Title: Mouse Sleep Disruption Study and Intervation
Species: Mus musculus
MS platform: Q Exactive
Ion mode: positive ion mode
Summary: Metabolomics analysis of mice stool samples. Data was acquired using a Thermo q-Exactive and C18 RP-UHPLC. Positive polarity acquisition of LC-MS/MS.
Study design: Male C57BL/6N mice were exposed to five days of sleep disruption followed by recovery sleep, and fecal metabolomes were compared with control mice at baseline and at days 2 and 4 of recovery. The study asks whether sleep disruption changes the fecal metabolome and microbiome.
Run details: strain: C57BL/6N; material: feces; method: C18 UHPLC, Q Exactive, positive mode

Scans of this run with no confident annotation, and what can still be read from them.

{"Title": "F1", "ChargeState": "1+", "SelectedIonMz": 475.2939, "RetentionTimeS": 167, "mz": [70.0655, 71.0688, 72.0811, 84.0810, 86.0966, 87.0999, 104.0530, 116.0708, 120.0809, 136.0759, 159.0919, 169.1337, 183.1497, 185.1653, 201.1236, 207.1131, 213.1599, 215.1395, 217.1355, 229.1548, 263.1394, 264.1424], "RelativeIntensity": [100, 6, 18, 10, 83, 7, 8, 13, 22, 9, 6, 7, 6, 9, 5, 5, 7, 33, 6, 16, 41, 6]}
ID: Small ions: 159.0919 C10H11N2+, 116.0708 C5H10NO2+, 86.0966 C5H12N+, 84.0810 C5H10N+, 72.0811 C4H10N+, 70.0655 C4H8N+.

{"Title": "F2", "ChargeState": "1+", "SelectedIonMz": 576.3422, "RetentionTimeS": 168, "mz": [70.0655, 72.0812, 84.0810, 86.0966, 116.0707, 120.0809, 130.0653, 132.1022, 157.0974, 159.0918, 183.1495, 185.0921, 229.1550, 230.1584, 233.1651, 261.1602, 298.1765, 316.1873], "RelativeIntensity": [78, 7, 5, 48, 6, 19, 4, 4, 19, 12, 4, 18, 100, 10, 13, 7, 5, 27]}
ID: Tentatively CCC(C)C(NC(=O)C(CO)NC(=O)C1CCCN1C(=O)C(CC(C)C)NC(=O)C(N)Cc1ccccc1)C(=O)O or a related isomer (C29H45N5O7, [M+H]+). Class: Polypeptides. (p = 0.52).
Peaks: 316.1873: C14H26N3O5+; 298.1765: C14H24N3O4+; 261.1602: C15H21N2O2+; 233.1651: C14H21N2O+; 229.1550: C11H21N2O3+; 185.0921: C8H13N2O3+; 183.1495: C10H19N2O+; 159.0918: C10H11N2+; 157.0974: C7H13N2O2+; 132.1022: C6H14NO2+; 130.0653: C9H8N+; 116.0707: C5H10NO2+; 86.0966: C5H12N+; 84.0810: C5H10N+; 72.0812: C4H10N+; 70.0655: C4H8N+

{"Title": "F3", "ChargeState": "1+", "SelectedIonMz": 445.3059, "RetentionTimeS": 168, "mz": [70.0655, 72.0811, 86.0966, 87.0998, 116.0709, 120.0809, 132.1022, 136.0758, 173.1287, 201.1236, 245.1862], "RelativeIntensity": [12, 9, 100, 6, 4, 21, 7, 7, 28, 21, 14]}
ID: Small ions: 86.0966 C5H12N+, 72.0811 C4H10N+, 70.0655 C4H8N+. Tentative formulas, best first: C26H41N2O4+, score 0.31.

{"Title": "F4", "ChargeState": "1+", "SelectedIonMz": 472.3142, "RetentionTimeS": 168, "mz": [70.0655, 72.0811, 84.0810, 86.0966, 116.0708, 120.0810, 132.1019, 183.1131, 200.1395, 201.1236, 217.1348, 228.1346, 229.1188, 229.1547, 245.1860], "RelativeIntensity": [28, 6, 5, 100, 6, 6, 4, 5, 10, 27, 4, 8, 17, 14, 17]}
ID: C22H42N5O6+; most likely C22H41N5O6 as [M+H]+. No structure assigned. This scan alone may not settle the call. (p = 0.83).
Peaks: 245.1860: C12H25N2O3+; 229.1547: C11H21N2O3+; 229.1188: C10H17N2O4+; 228.1346: C10H18N3O3+; 217.1348: C13H17N2O+; 201.1236: C9H17N2O3+; 200.1395: C9H18N3O2+; 183.1131: C9H15N2O2+; 132.1019: C6H14NO2+; 116.0708: C5H10NO2+; 86.0966: C5H12N+; 84.0810: C5H10N+; 72.0811: C4H10N+; 70.0655: C4H8N+

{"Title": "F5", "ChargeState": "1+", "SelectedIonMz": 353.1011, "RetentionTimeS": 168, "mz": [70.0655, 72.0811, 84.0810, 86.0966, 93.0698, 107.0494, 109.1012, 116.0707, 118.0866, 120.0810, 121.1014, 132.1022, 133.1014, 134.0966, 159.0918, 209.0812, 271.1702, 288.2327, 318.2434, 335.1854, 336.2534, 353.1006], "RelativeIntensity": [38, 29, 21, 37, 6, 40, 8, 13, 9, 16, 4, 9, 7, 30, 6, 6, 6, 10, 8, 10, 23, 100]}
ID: Small ions: 159.0918 C10H11N2+, 134.0966 C9H12N+, 133.1014 C10H13+, 121.1014 C9H13+, 118.0866 C5H12NO2+, 116.0707 C5H10NO2+, 109.1012 C8H13+, 93.0698 C7H9+, 86.0966 C5H12N+, 84.0810 C5H10N+, 72.0811 C4H10N+, 70.0655 C4H8N+. Tentative formulas, best first: C12H21N2O8S+, score 0.16.

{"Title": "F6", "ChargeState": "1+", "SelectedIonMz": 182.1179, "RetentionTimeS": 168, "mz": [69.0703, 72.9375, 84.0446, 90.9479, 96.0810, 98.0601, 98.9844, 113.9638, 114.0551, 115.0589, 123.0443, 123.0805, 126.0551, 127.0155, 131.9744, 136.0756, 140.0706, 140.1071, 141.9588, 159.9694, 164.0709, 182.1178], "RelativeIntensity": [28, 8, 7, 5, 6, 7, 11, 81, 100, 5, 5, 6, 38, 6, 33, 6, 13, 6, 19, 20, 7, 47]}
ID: C10H16NO2+; most likely C10H15NO2 as [M+H]+. No structure assigned. (p = 0.88).
Peaks: 182.1178: C10H16NO2+ precursor; 140.1071: C8H14NO+ (loss of C2H2O); 140.0706: C7H10NO2+ (loss of C3H6); 136.0756: C8H10NO+ (loss of C2H6O); 126.0551: C6H8NO2+ (loss of C4H8); 123.0805: C8H11O+ (loss of C2H5NO); 123.0443: C7H7O2+ (loss of C3H9N); 114.0551: C5H8NO2+ (loss of C5H8); 98.0601: C5H8NO+ (loss of C5H8O); 96.0810: C6H10N+ (loss of C4H6O2); 84.0446: C4H6NO+ (loss of C6H10O); 69.0703: C5H9+ (loss of C5H7NO2)

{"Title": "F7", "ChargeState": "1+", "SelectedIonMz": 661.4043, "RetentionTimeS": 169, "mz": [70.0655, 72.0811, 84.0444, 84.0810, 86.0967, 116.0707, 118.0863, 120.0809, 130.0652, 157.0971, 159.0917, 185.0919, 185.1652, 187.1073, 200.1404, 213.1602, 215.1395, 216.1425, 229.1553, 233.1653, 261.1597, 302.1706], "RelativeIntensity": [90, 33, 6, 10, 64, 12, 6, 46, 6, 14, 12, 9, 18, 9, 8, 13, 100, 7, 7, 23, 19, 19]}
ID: Small ions: 159.0917 C10H11N2+, 130.0652 C9H8N+, 118.0863 C5H12NO2+, 116.0707 C5H10NO2+, 86.0967 C5H12N+, 84.0810 C5H10N+, 84.0444 C4H6NO+, 72.0811 C4H10N+, 70.0655 C4H8N+.

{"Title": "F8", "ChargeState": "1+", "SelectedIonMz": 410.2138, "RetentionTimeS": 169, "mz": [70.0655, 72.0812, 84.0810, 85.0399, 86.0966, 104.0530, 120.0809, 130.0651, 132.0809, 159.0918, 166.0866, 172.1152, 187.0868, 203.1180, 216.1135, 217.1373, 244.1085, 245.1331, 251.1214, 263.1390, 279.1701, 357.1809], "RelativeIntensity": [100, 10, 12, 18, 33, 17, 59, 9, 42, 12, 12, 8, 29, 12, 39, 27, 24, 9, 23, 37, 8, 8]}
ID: Small ions: 159.0918 C10H11N2+, 132.0809 C9H10N+, 130.0651 C9H8N+, 86.0966 C5H12N+, 85.0399 C3H5N2O+, 84.0810 C5H10N+, 72.0812 C4H10N+, 70.0655 C4H8N+.

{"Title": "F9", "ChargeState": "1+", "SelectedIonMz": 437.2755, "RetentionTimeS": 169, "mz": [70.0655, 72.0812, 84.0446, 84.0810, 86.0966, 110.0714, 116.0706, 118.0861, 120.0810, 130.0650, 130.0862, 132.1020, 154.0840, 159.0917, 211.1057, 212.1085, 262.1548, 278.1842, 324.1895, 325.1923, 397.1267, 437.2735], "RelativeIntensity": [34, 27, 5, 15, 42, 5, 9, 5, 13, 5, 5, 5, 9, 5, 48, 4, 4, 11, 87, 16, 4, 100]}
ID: C20H38N4NaO5+; most likely C20H38N4O5 as [M+Na]+. No structure assigned. (p = 0.80).
Peaks: 437.2735: C20H38N4NaO5+ precursor; 324.1895: C14H27N3NaO4+ (loss of C6H11NO); 278.1842: C13H25N3NaO2+ (loss of C7H13NO3); 211.1057: C8H16N2NaO3+; 159.0917: C10H11N2+; 154.0840: C6H13NNaO2+; 132.1020: C6H14NO2+; 130.0862: C6H12NO2+; 130.0650: C9H8N+; 118.0861: C5H12NO2+; 116.0706: C5H10NO2+; 110.0714: C5H8N3+; 86.0966: C5H12N+; 84.0810: C5H10N+; 84.0446: C4H6NO+; 72.0812: C4H10N+; 70.0655: C4H8N+

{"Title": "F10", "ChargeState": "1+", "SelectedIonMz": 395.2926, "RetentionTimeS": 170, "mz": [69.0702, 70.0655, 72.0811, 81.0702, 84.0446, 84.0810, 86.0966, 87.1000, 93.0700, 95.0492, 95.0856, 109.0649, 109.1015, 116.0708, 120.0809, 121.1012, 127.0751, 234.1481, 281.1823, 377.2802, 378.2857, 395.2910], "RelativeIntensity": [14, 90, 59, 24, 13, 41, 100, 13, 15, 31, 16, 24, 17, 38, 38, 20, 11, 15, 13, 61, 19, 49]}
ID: Tentative composition C22H39N2O4+. This scan alone may not settle the call. (p = 0.70).
Peaks: 395.2910: C22H39N2O4+ precursor; 377.2802: C22H37N2O3+ (loss of H2O); 234.1481: C14H20NO2+ (loss of C8H19NO2); 127.0751: C7H11O2+; 121.1012: C9H13+; 116.0708: C5H10NO2+; 109.1015: C8H13+; 109.0649: C7H9O+; 95.0856: C7H11+; 95.0492: C6H7O+; 93.0700: C7H9+; 86.0966: C5H12N+; 84.0810: C5H10N+; 84.0446: C4H6NO+; 81.0702: C6H9+; 72.0811: C4H10N+; 70.0655: C4H8N+; 69.0702: C5H9+

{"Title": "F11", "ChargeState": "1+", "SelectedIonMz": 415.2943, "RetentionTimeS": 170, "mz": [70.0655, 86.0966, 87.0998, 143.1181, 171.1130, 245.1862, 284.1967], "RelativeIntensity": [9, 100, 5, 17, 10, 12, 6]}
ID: Tentatively CC(C)CC(NC(=O)C(CC(C)C)NC(=O)C(NC(=O)C(C)N)C(C)C)C(=O)O or a related isomer (C20H38N4O5, [M+H]+). (p = 0.51).
Peaks: 284.1967: C14H26N3O3+ (loss of C6H13NO2); 245.1862: C12H25N2O3+ (loss of C8H14N2O2); 171.1130: C8H15N2O2+; 143.1181: C7H15N2O+; 86.0966: C5H12N+; 70.0655: C4H8N+

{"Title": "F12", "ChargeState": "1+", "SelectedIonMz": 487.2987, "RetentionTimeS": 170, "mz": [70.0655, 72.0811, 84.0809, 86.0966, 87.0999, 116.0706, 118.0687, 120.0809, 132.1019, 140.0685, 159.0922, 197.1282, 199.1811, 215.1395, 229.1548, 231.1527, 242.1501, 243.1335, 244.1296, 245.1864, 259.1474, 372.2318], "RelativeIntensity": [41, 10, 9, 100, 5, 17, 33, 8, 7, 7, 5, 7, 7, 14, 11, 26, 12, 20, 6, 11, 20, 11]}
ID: Small ions: 116.0706 C5H10NO2+, 86.0966 C5H12N+, 84.0809 C5H10N+, 72.0811 C4H10N+, 70.0655 C4H8N+.

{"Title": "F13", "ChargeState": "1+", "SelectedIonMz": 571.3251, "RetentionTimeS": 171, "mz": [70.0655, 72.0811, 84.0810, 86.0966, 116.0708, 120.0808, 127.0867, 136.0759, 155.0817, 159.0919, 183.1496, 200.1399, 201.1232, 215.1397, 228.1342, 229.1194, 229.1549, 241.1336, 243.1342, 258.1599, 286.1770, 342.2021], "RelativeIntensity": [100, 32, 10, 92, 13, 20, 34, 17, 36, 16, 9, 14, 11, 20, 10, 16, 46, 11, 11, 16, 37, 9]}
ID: Small ions: 159.0919 C10H11N2+, 116.0708 C5H10NO2+, 86.0966 C5H12N+, 84.0810 C5H10N+, 72.0811 C4H10N+, 70.0655 C4H8N+.

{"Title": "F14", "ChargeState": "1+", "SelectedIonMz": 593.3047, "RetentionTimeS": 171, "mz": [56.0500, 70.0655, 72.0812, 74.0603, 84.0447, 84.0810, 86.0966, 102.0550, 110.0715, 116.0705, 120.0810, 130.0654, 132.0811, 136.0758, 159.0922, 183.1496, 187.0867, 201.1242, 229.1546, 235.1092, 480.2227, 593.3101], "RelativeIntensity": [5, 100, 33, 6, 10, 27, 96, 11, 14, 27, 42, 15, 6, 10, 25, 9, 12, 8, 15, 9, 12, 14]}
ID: Small ions: 132.0811 C9H10N+, 130.0654 C9H8N+, 116.0705 C5H10NO2+, 102.0550 C4H8NO2+, 86.0966 C5H12N+, 84.0810 C5H10N+, 84.0447 C4H6NO+, 74.0603 C3H8NO+, 72.0812 C4H10N+, 70.0655 C4H8N+, 56.0500 C3H6N+.

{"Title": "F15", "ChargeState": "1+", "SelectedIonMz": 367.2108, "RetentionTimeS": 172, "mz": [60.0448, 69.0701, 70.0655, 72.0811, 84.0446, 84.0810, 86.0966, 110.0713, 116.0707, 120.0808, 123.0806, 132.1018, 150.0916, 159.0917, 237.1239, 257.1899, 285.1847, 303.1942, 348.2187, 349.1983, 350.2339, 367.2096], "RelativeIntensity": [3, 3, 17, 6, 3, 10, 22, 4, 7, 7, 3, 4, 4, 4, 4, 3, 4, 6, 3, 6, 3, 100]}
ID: Precursor loses CH2O2 + H2O to 303.1942. Small ions: 159.0917 C10H11N2+, 116.0707 C5H10NO2+, 86.0966 C5H12N+, 84.0810 C5H10N+, 84.0446 C4H6NO+, 72.0811 C4H10N+, 70.0655 C4H8N+, 69.0701 C5H9+, 60.0448 C2H6NO+.

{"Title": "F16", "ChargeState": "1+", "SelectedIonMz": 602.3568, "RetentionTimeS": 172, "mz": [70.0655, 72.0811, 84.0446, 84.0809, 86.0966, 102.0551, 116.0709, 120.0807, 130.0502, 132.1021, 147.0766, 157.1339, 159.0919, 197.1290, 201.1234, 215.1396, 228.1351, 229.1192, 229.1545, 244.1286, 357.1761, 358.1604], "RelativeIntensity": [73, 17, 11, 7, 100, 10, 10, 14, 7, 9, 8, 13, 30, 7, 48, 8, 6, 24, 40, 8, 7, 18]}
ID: Tentative composition C31H48N5O7+. This scan alone may not settle the call. (p = 0.73).
Peaks: 358.1604: C15H24N3O7+; 357.1761: C15H25N4O6+; 244.1286: C10H18N3O4+; 229.1545: C11H21N2O3+; 229.1192: C10H17N2O4+; 228.1351: C10H18N3O3+; 215.1396: C10H19N2O3+; 201.1234: C9H17N2O3+; 197.1290: C10H17N2O2+; 159.0919: C10H11N2+; 157.1339: C8H17N2O+; 147.0766: C5H11N2O3+; 132.1021: C6H14NO2+; 130.0502: C5H8NO3+; 116.0709: C5H10NO2+; 102.0551: C4H8NO2+; 86.0966: C5H12N+; 84.0809: C5H10N+; 84.0446: C4H6NO+; 72.0811: C4H10N+; 70.0655: C4H8N+

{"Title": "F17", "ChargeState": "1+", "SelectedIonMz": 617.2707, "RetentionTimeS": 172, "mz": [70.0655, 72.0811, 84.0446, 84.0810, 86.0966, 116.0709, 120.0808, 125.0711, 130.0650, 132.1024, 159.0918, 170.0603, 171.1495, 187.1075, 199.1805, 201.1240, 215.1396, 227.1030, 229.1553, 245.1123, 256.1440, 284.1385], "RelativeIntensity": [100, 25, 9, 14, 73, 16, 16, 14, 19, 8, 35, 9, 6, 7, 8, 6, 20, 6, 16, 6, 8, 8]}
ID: Tentative composition C32H37N6O7+. This scan alone may not settle the call. (p = 0.84).
Peaks: 284.1385: C16H18N3O2+; 256.1440: C15H18N3O+; 229.1553: C11H21N2O3+; 215.1396: C10H19N2O3+; 201.1240: C9H17N2O3+; 199.1805: C11H23N2O+; 187.1075: C8H15N2O3+; 171.1495: C9H19N2O+; 170.0603: C11H8NO+; 159.0918: C10H11N2+; 132.1024: C6H14NO2+; 130.0650: C9H8N+; 125.0711: C6H9N2O+; 116.0709: C5H10NO2+; 86.0966: C5H12N+; 84.0810: C5H10N+; 84.0446: C4H6NO+; 72.0811: C4H10N+; 70.0655: C4H8N+

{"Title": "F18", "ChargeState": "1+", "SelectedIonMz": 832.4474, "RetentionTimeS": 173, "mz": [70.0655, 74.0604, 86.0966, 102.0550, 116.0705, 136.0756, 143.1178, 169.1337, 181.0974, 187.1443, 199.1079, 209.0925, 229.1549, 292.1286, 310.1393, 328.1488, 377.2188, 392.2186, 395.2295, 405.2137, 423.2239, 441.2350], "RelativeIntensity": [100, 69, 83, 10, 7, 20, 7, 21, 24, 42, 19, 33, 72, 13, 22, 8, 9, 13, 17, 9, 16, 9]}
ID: Small ions: 116.0705 C5H10NO2+, 102.0550 C4H8NO2+, 86.0966 C5H12N+, 74.0604 C3H8NO+, 70.0655 C4H8N+.

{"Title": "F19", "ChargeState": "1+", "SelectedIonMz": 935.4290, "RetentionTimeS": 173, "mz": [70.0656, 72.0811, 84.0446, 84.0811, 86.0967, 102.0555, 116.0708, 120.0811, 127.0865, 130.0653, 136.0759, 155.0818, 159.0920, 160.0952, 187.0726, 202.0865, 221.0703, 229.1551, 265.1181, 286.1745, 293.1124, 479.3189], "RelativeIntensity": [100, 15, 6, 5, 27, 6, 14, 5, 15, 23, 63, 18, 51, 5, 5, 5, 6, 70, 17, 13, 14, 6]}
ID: C44H59N10O13+; most likely C44H58N10O13 as [M+H]+. No structure assigned. (p = 0.70).
Peaks: 265.1181: C13H17N2O4+; 229.1551: C11H21N2O3+; 221.0703: C14H9N2O+; 202.0865: C12H12NO2+; 159.0920: C10H11N2+; 155.0818: C7H11N2O2+; 136.0759: C8H10NO+; 130.0653: C9H8N+; 127.0865: C6H11N2O+; 116.0708: C5H10NO2+; 102.0555: C4H8NO2+; 86.0967: C5H12N+; 84.0811: C5H10N+; 84.0446: C4H6NO+; 72.0811: C4H10N+; 70.0656: C4H8N+

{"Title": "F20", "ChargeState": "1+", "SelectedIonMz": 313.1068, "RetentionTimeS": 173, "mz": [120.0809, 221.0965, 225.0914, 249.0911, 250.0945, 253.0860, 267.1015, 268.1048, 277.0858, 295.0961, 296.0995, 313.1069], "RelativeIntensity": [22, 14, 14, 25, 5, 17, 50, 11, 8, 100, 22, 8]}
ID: Precursor loses H2O to 295.0961, CH2O2 to 267.1015, C2H4O2 to 253.0860, CH2O2 + H2O to 249.0911. Tentative formulas, best first: C10H21N2O7S+, score 0.18. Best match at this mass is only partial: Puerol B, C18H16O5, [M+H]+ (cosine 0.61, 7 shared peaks).

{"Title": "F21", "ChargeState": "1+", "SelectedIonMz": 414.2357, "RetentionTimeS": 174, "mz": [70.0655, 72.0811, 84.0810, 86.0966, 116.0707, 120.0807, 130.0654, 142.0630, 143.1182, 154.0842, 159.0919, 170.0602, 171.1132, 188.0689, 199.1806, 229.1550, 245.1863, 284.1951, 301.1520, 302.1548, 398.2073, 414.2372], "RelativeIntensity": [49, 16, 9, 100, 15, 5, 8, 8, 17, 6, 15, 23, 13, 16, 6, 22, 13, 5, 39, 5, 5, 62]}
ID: Small ions: 159.0919 C10H11N2+, 130.0654 C9H8N+, 116.0707 C5H10NO2+, 86.0966 C5H12N+, 84.0810 C5H10N+, 72.0811 C4H10N+, 70.0655 C4H8N+.

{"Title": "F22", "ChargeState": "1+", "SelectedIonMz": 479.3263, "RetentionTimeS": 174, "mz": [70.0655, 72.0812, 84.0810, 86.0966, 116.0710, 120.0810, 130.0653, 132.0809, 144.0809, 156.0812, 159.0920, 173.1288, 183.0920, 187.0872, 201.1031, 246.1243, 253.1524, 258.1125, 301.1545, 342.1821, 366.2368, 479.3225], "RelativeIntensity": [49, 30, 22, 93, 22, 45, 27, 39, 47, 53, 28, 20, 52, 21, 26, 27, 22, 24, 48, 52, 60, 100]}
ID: Small ions: 159.0920 C10H11N2+, 156.0812 C11H10N+, 144.0809 C10H10N+, 132.0809 C9H10N+, 130.0653 C9H8N+, 116.0710 C5H10NO2+, 86.0966 C5H12N+, 84.0810 C5H10N+, 72.0812 C4H10N+, 70.0655 C4H8N+. Tentative formulas, best first: C30H43N2O3+, score 0.15.
